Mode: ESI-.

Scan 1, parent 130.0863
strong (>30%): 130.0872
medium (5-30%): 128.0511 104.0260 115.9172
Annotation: Ion formula C6H12NO2-; adduct and structure open. Retention time: 1.5 min. Collision energy 8.

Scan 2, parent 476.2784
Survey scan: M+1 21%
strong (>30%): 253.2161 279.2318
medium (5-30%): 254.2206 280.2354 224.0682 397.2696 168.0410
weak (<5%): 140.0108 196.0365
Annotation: Tentatively the lipid LPE 18:2 (C23H44NO7P, [M-H]-). Estimated probability 0.51. Retention time: 8.2 min. Collision energy 36.
Fragment ions: 279.2318: C18H31O2-; 253.2161: C16H29O2-; 224.0682: C7H15NO5P-; 196.0365: C5H11NO5P-; 168.0410: C4H11NO4P-; 140.0108: C2H7NO4P-

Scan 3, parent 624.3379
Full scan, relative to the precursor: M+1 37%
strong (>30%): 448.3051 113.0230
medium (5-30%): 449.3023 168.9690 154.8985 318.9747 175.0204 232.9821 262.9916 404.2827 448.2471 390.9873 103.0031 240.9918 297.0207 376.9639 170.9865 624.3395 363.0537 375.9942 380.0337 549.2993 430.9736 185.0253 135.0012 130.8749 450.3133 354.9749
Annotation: Best ion formula, uncertain: C32H50NO11-. This scan alone may not settle the call. Retention time: 7.7 min. Collision energy 47.

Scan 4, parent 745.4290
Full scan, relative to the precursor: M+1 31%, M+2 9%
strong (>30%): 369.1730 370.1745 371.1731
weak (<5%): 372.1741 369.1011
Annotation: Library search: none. Candidate ion formulas, none certain: C33H65N2O16- 0.09. Retention time: 6.1 min. Collision energy 57.

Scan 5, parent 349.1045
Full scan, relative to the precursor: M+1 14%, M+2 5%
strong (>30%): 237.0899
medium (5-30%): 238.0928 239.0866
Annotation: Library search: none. Candidate ion formulas, none certain: C13H21N2O7S- 0.32; C13H23N2O5P2- 0.28. Retention time: 1.2 min. Collision energy 25.

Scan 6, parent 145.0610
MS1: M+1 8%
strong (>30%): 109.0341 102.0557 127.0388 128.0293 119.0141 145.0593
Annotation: C5H9N2O3-; most likely C5H10N2O3 as [M-H]-. No structure assigned. Much of the strong signal is not assigned to this ion. Retention time: 1.6 min. Collision energy 9.

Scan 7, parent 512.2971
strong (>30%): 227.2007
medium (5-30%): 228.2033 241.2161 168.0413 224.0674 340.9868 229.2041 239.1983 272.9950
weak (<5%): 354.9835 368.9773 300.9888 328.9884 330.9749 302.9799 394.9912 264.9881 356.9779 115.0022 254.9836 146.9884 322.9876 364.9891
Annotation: Best ion formula, uncertain: C23H47NO9P-. Estimated probability 0.89. Retention time: 8.1 min. Collision energy 39.
Fragment ions: 241.2161: C15H29O2-; 239.1983: C15H27O2-; 227.2007: C14H27O2-; 224.0674: C7H15NO5P-; 168.0413: C4H11NO4P-

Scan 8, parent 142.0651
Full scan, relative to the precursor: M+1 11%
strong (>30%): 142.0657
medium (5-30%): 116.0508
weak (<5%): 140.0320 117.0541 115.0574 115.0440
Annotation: Ion formula C10H8N-; adduct and structure open. This scan alone may not settle the call. Retention time: 3.0 min. Collision energy 8.9.

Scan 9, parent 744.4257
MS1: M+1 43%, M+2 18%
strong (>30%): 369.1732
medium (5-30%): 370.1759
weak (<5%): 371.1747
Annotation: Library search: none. Candidate ion formulas, none certain: C34H67NO14P- 0.71; C41H62NO11- 0.19. Retention time: 6.7 min. Collision energy 57.

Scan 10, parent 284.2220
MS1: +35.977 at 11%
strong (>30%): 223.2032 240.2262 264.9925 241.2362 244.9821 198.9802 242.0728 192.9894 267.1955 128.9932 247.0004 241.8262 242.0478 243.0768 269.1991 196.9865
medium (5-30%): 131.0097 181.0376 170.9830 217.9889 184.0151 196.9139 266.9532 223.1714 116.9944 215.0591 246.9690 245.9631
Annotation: Best ion formula, uncertain: C16H30NO3-. Much of the strong signal is not assigned to this ion. Retention time: 7.9 min. Collision energy 20.

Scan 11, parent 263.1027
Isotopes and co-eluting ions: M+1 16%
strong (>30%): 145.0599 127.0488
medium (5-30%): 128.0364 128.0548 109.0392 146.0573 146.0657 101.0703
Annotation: [M-H]- of C13H16N2O4; probably Phenylacetylglutamine, NC(=O)CCC(NC(=O)Cc1ccccc1)C(=O)O or a near isomer. Estimated probability 0.79. Retention time: 1.5 min. Collision energy 19.
Fragment ions: 145.0599: C5H9N2O3-; 109.0392: C5H5N2O-; 101.0703: C4H9N2O-
Chance of each structure for C13H16N2O4 [M-H]-: Phenylacetylglutamine, NC(=O)CCC(NC(=O)Cc1ccccc1)C(=O)O, p=0.40; none of these, p=0.60

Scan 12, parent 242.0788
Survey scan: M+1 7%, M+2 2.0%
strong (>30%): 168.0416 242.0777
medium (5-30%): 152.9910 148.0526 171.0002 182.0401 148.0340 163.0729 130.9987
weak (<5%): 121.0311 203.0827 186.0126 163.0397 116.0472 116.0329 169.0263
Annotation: Best ion formula, uncertain: C7H17NO6P-. Estimated probability 0.59. Retention time: 2.0 min. Collision energy 16.9.
Fragment ions: 242.0777: precursor; 168.0416: C4H11NO4P- (loss of C3H6O2)

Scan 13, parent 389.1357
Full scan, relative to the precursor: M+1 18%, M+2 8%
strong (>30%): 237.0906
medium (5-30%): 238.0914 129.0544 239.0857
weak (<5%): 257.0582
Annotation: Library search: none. Candidate ion formulas, none certain: C16H25N2O7S- 0.64. Top candidate: [M-H]- of C16H26N2O7S. If C16H25N2O7S-: assigned ions: 239.0857 C7H15N2O7-, 237.0906 C8H17N2O4S-, 129.0544 C6H9O3-. Retention time: 1.3 min. Collision energy 29.

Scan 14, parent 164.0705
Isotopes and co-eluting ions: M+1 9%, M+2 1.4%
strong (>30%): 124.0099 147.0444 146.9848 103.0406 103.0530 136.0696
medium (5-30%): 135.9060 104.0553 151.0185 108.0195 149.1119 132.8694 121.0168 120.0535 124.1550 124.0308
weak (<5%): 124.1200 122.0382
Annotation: C9H10NO2-; most likely C9H11NO2 as [M-H]-. No structure assigned. Much of the strong signal is not assigned to this ion. Retention time: 1.6 min. Collision energy 11.

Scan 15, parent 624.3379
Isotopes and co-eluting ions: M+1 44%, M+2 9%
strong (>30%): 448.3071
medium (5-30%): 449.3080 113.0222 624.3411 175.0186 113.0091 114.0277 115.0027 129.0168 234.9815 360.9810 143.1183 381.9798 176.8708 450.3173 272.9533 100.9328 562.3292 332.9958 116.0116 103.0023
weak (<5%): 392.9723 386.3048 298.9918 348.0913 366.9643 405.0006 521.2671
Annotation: Best ion formula, uncertain: C32H50NO11-. This scan alone may not settle the call. Retention time: 7.4 min. Collision energy 47.

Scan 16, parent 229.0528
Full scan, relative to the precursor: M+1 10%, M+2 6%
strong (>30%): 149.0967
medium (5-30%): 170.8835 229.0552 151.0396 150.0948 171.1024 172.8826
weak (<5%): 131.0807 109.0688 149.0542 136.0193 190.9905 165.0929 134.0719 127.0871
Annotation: C10H13O4S-; most likely C10H14O4S as [M-H]-. No structure assigned. Estimated probability 0.79. Retention time: 1.6 min. Collision energy 16.
Fragment ions: 151.0396: C8H7O3- (loss of C2H6OS); 149.0967: C10H13O- (loss of SO3)

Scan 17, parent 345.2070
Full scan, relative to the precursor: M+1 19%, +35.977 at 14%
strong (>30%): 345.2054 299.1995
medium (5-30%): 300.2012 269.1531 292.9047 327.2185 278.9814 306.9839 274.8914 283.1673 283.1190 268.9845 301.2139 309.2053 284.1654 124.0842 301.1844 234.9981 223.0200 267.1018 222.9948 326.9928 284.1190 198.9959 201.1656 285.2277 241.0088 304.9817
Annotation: Ion formula C21H29O4-; adduct and structure open. This scan alone may not settle the call. Retention time: 6.2 min. Collision energy 25.

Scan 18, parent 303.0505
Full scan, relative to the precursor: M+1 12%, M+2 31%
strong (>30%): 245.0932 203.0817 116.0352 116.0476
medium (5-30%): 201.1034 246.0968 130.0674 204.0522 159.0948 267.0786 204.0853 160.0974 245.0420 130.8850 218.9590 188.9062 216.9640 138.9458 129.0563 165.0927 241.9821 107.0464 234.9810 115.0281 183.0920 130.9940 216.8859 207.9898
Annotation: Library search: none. No confident formula. By mass alone: 116.0352 C4H6NO3-. Retention time: 1.6 min. Collision energy 22.

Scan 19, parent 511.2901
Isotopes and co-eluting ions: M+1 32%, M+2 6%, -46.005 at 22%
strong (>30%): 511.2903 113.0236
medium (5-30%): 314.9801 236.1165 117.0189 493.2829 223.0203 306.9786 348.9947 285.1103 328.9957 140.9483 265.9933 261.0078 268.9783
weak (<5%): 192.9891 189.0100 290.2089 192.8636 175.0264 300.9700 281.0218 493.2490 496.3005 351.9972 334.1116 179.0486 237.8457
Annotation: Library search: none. No confident formula. By mass alone: 117.0189 C4H5O4-, 113.0236 C5H5O3-. Retention time: 7.1 min. Collision energy 38.

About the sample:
Organism: Homo sapiens
Instrument: Agilent 6550 QTOF
Study design: Case-control metabolomics of follicular fluid from women undergoing IVF, comparing women with unexplained infertility to controls whose male partners had abnormal semen parameters. Samples were analysed by HILIC and reversed-phase LC-MS/MS in positive and negative modes.
Run details: clinical group: unexplained infertility; method: RPLC negative mode; material: follicular fluid; fertility status: UI; sample source: Follicular fluid
Project: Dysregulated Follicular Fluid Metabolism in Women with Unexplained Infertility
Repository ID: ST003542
